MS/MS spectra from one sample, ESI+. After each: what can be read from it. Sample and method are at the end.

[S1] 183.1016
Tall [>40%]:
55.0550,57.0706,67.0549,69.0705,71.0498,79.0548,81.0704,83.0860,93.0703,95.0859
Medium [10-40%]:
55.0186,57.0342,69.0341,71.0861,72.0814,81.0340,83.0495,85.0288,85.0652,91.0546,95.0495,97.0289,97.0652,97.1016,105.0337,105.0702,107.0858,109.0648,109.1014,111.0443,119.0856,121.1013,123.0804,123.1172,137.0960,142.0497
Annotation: Mass differences fit CH2O2 to 137.0960, C2H4O2 to 123.0804, CH2O2 + H2O to 119.0856, C2H2O3 to 109.1014. Tentative composition C10H15O3+. Elutes at 6 s.

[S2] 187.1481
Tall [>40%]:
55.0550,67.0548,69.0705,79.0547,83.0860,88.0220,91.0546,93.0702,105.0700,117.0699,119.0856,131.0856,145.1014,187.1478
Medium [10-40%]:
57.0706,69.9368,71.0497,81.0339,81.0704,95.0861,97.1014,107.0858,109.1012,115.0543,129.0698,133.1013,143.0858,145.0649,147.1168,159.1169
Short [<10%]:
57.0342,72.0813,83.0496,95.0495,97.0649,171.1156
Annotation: Mass differences fit C3H6 to 145.1014, C4H8 to 131.0856, C5H8 to 119.0856, C6H6 to 109.1012. Tentative composition C14H19+. Elutes at 7 s.

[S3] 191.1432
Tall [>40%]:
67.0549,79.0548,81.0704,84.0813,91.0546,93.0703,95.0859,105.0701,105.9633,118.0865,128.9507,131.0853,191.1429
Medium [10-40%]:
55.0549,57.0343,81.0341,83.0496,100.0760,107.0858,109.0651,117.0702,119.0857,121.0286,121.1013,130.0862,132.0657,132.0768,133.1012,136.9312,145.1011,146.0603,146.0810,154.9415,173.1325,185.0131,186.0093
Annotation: Mass differences fit H2O to 173.1325, C2H6O to 145.1011. Low-mass fragments fit 93.0703 C7H9+, 91.0546 C7H7+, 81.0704 C6H9+, 79.0548 C6H7+, 67.0549 C5H7+. No confident formula. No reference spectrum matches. Elutes at 24 s.

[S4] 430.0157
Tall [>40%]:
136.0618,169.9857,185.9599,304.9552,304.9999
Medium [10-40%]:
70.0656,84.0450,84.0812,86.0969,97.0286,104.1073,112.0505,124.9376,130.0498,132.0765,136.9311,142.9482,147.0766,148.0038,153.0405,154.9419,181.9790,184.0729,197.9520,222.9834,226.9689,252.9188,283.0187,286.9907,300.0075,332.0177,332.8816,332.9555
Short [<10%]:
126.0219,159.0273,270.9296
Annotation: Low-mass fragments fit 130.0498 C5H8NO3+, 104.1073 C5H14NO+, 84.0812 C5H10N+, 84.0450 C4H6NO+, 70.0656 C4H8N+. Tentative formulas, best first: C9H14N5O11P2+ 0.60. If right, neutral C9H13N5O11P2, [M+H]+. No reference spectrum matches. Elutes at 25 s.

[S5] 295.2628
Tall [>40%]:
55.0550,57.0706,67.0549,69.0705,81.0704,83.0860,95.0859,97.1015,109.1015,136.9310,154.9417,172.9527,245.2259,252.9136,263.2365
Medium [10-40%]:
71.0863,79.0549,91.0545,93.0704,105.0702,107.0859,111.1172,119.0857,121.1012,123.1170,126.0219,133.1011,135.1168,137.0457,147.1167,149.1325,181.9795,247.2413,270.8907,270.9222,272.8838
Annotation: The ion is C19H35O2+. Class: Fatty Acyls. Elutes at 40 s.

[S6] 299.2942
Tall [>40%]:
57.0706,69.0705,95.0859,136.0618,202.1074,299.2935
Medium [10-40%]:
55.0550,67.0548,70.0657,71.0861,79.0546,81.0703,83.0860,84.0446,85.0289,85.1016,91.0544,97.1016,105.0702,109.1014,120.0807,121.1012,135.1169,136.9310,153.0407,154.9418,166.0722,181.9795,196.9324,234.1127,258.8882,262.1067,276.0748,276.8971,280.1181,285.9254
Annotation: Low-mass fragments fit 95.0859 C7H11+, 85.0289 C4H5O2+, 81.0703 C6H9+, 69.0705 C5H9+, 57.0706 C4H9+. No confident formula. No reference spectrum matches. Elutes at 41 s.

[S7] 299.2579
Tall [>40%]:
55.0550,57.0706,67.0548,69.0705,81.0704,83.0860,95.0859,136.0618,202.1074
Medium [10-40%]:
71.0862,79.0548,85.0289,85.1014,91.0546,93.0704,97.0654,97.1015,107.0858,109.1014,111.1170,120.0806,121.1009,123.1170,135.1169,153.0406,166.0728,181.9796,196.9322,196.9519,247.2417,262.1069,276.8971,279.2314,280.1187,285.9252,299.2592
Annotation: Low-mass fragments fit 95.0859 C7H11+, 83.0860 C6H11+, 81.0704 C6H9+, 69.0705 C5H9+, 57.0706 C4H9+. No confident formula. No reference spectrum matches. Elutes at 41 s.

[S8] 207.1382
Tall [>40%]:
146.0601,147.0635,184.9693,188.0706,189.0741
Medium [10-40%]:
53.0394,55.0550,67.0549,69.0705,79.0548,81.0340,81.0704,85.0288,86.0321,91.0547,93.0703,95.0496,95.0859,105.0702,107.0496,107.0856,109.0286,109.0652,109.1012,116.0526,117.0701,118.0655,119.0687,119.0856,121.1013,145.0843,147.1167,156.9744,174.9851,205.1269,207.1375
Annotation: Mass differences fit C2H4O2 to 147.1167. Tentative composition C13H19O2+. The call may need more than this one scan. Much of the strong signal is not assigned to this ion. Elutes at 44 s.

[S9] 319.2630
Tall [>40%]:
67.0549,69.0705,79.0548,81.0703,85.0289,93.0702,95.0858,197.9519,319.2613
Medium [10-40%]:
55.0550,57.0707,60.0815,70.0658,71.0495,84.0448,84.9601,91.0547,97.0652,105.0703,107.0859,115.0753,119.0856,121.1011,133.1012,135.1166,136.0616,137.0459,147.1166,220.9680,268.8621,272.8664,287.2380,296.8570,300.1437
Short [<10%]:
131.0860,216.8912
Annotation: Mass differences fit CH4O to 287.2380. Low-mass fragments fit 95.0858 C7H11+, 93.0702 C7H9+, 85.0289 C4H5O2+, 81.0703 C6H9+, 69.0705 C5H9+. No confident formula. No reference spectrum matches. Elutes at 50 s.

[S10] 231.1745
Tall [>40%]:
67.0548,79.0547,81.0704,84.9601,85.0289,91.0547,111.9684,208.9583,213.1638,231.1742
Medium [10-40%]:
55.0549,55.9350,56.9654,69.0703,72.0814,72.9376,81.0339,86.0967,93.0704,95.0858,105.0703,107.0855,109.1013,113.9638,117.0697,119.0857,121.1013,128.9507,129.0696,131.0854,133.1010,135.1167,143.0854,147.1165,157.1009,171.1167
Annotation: Mass differences fit H2O to 213.1638. Low-mass fragments fit 129.0696 C10H9+, 91.0547 C7H7+, 81.0704 C6H9+, 79.0547 C6H7+, 67.0548 C5H7+. No confident formula. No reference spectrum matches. Elutes at 70 s.

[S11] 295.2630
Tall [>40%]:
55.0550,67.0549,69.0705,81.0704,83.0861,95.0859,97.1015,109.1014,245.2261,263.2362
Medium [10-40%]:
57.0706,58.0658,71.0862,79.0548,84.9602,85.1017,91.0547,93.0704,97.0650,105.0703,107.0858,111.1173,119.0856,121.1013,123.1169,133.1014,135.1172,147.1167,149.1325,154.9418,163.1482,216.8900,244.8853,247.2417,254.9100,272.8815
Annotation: Tentatively the lipid FA 18:1;O methyl ester (C19H36O3, [M+H-H2O]+). Elutes at 73 s.

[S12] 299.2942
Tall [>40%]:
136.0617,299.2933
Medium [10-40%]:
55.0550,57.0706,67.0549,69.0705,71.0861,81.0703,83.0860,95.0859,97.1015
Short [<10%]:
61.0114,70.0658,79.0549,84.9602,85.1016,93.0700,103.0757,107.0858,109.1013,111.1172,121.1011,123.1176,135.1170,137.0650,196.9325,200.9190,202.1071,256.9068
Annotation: Low-mass fragments fit 95.0859 C7H11+, 81.0703 C6H9+, 71.0861 C5H11+, 69.0705 C5H9+, 57.0706 C4H9+. No confident formula. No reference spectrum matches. Elutes at 89 s.

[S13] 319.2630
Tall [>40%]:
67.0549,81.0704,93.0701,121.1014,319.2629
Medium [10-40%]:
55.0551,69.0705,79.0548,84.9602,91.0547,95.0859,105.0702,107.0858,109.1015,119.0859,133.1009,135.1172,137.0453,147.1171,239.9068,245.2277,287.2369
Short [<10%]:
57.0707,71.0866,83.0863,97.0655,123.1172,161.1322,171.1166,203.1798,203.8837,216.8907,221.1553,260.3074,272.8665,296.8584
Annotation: Mass differences fit CH4O to 287.2369. Tentatively the lipid FA 20:3;O methyl ester (C21H36O3, [M+H-H2O]+). Elutes at 93 s.

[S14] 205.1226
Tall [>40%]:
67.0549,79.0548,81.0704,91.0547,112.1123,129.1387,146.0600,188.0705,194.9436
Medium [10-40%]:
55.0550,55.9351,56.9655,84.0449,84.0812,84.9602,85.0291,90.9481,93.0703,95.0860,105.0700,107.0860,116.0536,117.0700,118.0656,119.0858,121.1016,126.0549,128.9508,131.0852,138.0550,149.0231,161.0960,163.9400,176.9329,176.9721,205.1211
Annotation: Low-mass fragments fit 129.1387 C7H17N2+, 112.1123 C7H14N+, 91.0547 C7H7+, 81.0704 C6H9+, 67.0549 C5H7+. No confident formula. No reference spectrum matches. Elutes at 100 s.

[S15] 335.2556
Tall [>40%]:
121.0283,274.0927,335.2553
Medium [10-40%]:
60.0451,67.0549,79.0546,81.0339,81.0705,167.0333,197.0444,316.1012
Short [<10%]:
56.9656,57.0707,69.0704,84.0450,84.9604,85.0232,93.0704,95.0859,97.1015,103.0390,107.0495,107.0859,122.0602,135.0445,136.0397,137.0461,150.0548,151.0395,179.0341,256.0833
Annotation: Tentative composition C19H36NaO3+. This ion alone may not settle the call. Elutes at 101 s.

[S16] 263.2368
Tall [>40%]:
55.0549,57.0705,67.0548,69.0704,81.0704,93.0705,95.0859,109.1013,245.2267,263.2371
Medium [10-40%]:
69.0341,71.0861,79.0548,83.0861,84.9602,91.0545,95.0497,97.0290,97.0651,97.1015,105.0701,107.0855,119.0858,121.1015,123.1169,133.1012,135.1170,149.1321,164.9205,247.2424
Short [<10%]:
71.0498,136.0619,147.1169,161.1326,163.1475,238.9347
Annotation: Mass differences fit H2O to 245.2267. The ion is C18H31O+. Class: Fatty Acyls. Elutes at 110 s.

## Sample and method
Organism: Mus musculus
MS platform: Q Exactive
Run details: latitude and longitude as deposited: 35.19 N, 97.44 W; method: C8 column, positive mode, Q Exactive; material: heart slices; extract: methanol-water (1:1)
Title: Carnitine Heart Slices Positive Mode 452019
